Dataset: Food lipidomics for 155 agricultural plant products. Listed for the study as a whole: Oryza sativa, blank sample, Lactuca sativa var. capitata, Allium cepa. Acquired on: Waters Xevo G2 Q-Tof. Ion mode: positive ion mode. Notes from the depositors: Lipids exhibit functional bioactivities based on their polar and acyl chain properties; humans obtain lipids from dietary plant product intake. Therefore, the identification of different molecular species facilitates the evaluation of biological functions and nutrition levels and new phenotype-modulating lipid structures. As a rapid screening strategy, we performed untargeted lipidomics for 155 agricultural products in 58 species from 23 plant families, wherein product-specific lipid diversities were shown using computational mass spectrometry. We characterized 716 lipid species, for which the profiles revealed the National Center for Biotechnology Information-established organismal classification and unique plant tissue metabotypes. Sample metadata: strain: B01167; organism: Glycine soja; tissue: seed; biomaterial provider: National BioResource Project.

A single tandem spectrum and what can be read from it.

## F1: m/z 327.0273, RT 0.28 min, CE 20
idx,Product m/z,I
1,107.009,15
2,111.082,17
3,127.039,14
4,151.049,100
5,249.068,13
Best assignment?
By mass alone: 111.082 C7H11O+. Ranked ion formulas (unconfirmed): C12H11N2O7S+ 0.53. Top candidate: [M+H]+ of C12H10N2O7S. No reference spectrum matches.
